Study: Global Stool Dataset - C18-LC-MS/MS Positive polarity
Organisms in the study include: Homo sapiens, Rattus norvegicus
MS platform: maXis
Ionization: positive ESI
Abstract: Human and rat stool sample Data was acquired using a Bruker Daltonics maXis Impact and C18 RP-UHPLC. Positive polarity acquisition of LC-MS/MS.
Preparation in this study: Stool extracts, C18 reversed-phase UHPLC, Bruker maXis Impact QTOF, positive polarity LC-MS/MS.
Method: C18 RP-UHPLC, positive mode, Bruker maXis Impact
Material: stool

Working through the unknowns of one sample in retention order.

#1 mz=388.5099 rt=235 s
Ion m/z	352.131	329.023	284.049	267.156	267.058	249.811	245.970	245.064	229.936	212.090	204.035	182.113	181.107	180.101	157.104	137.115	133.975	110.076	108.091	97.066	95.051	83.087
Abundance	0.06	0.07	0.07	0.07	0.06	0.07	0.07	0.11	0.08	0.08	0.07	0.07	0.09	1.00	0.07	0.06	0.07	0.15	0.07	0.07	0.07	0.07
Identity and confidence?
Small ions: 97.066 C6H9O+, 83.087 C6H11+.

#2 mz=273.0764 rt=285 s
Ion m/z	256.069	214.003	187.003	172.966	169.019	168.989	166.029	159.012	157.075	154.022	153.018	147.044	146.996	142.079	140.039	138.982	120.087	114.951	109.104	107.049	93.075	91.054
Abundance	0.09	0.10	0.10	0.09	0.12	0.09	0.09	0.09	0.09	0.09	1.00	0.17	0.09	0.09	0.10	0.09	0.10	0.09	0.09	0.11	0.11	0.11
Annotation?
Likely formula C15H12O5 ([M+H]+, ion C15H13O5+).
Peak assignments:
91.054: C7H7+ (C8H6O5 lost)
107.049: C7H7O+ (C8H6O4 lost)
147.044: C9H7O2+ (C6H6O3 lost)
153.018: C7H5O4+ (C8H8O lost)
Chance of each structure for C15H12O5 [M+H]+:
naringenin, O=C1CC(c2ccc(O)cc2)Oc2cc(O)cc(O)c21 (28%)
Naringenin chalcone, O=C(C=Cc1ccc(O)cc1)c1c(O)cc(O)cc1O (5%)
not listed (67%)

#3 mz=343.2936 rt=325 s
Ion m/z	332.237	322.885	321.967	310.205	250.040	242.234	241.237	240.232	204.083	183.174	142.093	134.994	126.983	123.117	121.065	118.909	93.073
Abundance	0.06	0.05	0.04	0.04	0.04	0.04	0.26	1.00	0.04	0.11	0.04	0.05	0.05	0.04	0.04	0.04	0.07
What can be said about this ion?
Best ion formula, uncertain: C19H39N2O3+. Class: Carboxylic acids and derivatives.
Peak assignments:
121.065: C8H9O+
123.117: C9H15+
183.174: C12H23O+ (C7H16N2O2 lost)
240.232: C15H30NO+ (C4H9NO2 lost)

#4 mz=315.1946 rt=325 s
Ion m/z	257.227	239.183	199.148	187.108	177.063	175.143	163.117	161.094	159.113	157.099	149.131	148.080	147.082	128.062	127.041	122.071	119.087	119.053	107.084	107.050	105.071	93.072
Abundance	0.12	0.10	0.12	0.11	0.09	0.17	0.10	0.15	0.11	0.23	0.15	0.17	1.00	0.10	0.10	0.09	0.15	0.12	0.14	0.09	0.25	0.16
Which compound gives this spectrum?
Likely formula C20H26O3 ([M+H]+, ion C20H27O3+).

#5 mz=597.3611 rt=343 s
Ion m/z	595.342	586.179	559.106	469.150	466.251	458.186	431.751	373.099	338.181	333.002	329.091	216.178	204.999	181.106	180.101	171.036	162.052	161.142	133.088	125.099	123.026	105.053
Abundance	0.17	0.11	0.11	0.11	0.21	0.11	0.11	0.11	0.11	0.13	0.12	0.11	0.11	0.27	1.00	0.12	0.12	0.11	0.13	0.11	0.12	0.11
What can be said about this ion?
Best ion formula, uncertain: C33H49N4O6+. This ion alone may not settle the call.
Peak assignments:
162.052: C4H8N3O4+
180.101: C10H14NO2+
466.251: C30H32N3O2+ (C3H17NO4 lost)

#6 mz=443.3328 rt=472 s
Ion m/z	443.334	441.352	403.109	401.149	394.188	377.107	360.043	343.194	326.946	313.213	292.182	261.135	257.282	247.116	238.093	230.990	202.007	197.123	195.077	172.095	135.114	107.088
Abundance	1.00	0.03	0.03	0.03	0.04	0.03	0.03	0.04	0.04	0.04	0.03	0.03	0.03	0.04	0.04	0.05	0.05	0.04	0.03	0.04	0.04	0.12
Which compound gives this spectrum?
No confident match or formula.

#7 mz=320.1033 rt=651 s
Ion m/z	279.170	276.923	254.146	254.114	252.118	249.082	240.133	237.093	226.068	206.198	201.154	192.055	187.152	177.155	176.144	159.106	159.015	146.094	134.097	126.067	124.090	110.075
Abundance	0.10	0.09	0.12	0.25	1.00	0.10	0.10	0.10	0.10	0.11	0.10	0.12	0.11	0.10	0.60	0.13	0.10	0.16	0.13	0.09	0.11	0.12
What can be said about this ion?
Small ions: 134.097 C9H12N+.

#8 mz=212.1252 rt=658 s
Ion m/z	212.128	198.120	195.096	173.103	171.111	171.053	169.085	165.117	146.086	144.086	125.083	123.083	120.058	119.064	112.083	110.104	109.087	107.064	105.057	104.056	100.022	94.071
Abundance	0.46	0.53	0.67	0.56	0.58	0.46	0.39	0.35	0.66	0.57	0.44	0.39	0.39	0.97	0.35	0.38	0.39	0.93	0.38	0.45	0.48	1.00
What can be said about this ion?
Unassigned.
